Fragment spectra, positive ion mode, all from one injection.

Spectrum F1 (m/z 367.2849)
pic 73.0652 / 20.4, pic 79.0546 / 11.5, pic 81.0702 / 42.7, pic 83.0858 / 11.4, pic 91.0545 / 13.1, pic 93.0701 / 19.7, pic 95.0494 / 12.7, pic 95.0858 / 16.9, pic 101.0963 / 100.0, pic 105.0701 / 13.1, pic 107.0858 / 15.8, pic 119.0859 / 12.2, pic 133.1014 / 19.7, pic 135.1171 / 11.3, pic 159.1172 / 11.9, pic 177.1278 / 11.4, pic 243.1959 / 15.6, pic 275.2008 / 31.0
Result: Composition C22H39O4+; not identified further. This scan alone may not settle the call. Retention time: 13.6 min.
Assigned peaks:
243.1959 C14H27O3+
177.1278 C12H17O+
159.1172 C12H15+
135.1171 C10H15+
133.1014 C10H13+
119.0859 C9H11+
107.0858 C8H11+
105.0701 C8H9+
101.0963 C6H13O+
95.0858 C7H11+
95.0494 C6H7O+
93.0701 C7H9+
91.0545 C7H7+
83.0858 C6H11+
81.0702 C6H9+
79.0546 C6H7+
73.0652 C4H9O+

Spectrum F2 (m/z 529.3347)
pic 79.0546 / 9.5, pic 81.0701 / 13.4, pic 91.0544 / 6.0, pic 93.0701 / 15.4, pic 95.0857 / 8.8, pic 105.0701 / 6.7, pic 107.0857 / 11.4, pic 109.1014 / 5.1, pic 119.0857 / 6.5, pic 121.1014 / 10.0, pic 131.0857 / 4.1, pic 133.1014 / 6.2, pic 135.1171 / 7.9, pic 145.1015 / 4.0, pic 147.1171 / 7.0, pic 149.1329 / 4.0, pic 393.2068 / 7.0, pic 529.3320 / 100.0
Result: Tentative formulas, best first: C32H49O4S+ (score 0.72, explains 95%); C26H50NaO9+ (score 0.24, explains 95%). If C32H49O4S+: fragments: 149.1329 C11H17+, 147.1171 C11H15+, 145.1015 C11H13+, 135.1171 C10H15+, 133.1014 C10H13+, 131.0857 C10H11+, 121.1014 C9H13+, 119.0857 C9H11+, 109.1014 C8H13+, 107.0857 C8H11+, 105.0701 C8H9+, 95.0857 C7H11+, 93.0701 C7H9+, 91.0544 C7H7+, 81.0701 C6H9+, 79.0546 C6H7+. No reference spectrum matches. Retention time: 13.6 min.

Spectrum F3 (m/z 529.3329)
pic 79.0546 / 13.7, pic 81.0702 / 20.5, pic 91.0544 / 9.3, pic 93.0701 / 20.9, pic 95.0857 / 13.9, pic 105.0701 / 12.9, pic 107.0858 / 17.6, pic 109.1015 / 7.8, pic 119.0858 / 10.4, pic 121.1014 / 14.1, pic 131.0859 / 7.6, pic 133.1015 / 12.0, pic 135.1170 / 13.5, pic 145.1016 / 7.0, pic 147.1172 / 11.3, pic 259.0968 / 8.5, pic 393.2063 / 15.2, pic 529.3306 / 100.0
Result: Tentative formulas, best first: C35H45O4+ (score 0.56, explains 100%). If C35H45O4+: peaks explained: 393.2063 C25H29O4+, 259.0968 C15H15O4+, 147.1172 C11H15+, 145.1016 C11H13+, 135.1170 C10H15+, 133.1015 C10H13+, 131.0859 C10H11+, 121.1014 C9H13+, 119.0858 C9H11+, 109.1015 C8H13+, 107.0858 C8H11+, 105.0701 C8H9+, 95.0857 C7H11+, 93.0701 C7H9+, 91.0544 C7H7+, 81.0702 C6H9+, 79.0546 C6H7+. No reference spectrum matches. Retention time: 13.6 min.

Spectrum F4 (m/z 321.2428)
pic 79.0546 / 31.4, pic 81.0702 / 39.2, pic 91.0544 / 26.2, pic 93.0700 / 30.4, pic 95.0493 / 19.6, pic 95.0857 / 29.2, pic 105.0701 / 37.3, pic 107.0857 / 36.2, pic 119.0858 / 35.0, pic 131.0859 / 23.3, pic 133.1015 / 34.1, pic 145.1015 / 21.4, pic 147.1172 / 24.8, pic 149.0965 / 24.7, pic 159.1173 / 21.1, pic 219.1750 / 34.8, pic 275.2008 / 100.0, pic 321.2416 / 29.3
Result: Tentatively the lipid FA 18:4;O ethyl ester (C20H32O3, [M+H]+). Retention time: 13.6 min.
Assigned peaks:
321.2416 C20H33O3+ (precursor)
275.2008 C18H27O2+
219.1750 C15H23O+
159.1173 C12H15+
149.0965 C10H13O+
147.1172 C11H15+
145.1015 C11H13+
133.1015 C10H13+
131.0859 C10H11+
119.0858 C9H11+
107.0857 C8H11+
105.0701 C8H9+
95.0857 C7H11+
95.0493 C6H7O+
93.0700 C7H9+
91.0544 C7H7+
81.0702 C6H9+
79.0546 C6H7+

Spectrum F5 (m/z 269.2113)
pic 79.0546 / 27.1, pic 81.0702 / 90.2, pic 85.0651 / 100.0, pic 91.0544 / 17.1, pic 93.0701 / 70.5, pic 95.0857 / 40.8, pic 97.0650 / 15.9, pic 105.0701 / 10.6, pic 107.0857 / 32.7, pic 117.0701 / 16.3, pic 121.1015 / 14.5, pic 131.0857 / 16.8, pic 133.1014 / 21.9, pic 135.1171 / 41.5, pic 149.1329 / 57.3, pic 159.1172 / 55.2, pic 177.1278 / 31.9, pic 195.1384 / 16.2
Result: Ion formula probably C16H29O3+. Retention time: 13.7 min.
Assigned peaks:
195.1384 C12H19O2+
149.1329 C11H17+
135.1171 C10H15+
133.1014 C10H13+
131.0857 C10H11+
121.1015 C9H13+
117.0701 C9H9+
107.0857 C8H11+
105.0701 C8H9+
97.0650 C6H9O+
95.0857 C7H11+
93.0701 C7H9+
91.0544 C7H7+
85.0651 C5H9O+
81.0702 C6H9+
79.0546 C6H7+

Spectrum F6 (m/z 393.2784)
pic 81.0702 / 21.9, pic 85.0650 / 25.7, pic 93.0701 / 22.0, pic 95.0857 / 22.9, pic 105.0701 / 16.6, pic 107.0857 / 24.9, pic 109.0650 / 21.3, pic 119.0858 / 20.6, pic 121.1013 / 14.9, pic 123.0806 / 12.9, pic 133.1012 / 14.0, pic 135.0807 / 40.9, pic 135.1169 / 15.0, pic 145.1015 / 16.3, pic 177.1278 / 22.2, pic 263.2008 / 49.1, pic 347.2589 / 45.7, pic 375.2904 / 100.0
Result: Ion formula probably C27H37O2+. Retention time: 13.7 min.
Assigned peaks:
263.2008 C17H27O2+
177.1278 C12H17O+
145.1015 C11H13+
135.1169 C10H15+
135.0807 C9H11O+
133.1012 C10H13+
123.0806 C8H11O+
121.1013 C9H13+
119.0858 C9H11+
109.0650 C7H9O+
107.0857 C8H11+
105.0701 C8H9+
95.0857 C7H11+
93.0701 C7H9+
85.0650 C5H9O+
81.0702 C6H9+
Possible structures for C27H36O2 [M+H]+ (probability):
44% 3-hydroxy-10'-apo-alpha-carotenal, CC(C=CC=O)=CC=CC=C(C)C=CC=C(C)C=CC1C(C)=CC(O)CC1(C)C
9% CC(C=CC=O)=CC=CC=C(C)C=CC=C(C)C1C=C2C(C)(C)CCCC2(C)O1
47% not listed

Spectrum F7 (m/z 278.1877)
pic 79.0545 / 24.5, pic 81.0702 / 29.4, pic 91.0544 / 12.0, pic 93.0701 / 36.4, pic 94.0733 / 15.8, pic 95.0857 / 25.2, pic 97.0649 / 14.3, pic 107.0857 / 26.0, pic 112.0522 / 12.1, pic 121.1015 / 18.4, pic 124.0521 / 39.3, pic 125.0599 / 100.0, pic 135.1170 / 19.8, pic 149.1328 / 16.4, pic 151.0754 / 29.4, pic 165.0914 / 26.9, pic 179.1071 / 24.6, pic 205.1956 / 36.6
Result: By mass alone: 149.1328 C11H17+, 135.1170 C10H15+, 125.0599 C7H9O2+, 121.1015 C9H13+, 107.0857 C8H11+, 97.0649 C6H9O+, 95.0857 C7H11+, 93.0701 C7H9+, 91.0544 C7H7+, 81.0702 C6H9+, 79.0545 C6H7+. No confident formula. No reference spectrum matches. Retention time: 13.8 min.

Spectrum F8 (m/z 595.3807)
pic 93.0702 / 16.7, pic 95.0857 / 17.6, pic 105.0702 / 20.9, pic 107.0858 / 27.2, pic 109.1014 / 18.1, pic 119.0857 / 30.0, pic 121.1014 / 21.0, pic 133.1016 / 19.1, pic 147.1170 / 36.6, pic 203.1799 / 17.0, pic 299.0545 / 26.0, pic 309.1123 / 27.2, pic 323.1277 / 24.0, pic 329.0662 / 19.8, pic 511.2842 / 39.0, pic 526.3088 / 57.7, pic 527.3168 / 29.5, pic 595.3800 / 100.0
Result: Losses from the precursor: C5H8 to 527.3168. By mass alone: 147.1170 C11H15+, 133.1016 C10H13+, 121.1014 C9H13+, 119.0857 C9H11+, 109.1014 C8H13+, 107.0858 C8H11+, 105.0702 C8H9+, 95.0857 C7H11+, 93.0702 C7H9+. Tentative formulas, best first: C40H51O4+ (score 0.30, explains 86%). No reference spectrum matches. Retention time: 13.8 min.

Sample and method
Species named by the depositors: Solanum lycopersicum
MS platform: Q Exactive
Sample metadata: method: Scherzo column, positive ESI, Q Exactive; extract: methanol-water (1:1); material: soil
Study: Tomato Endophyte Positive Mode
Keywords: Tomato, Endophyte
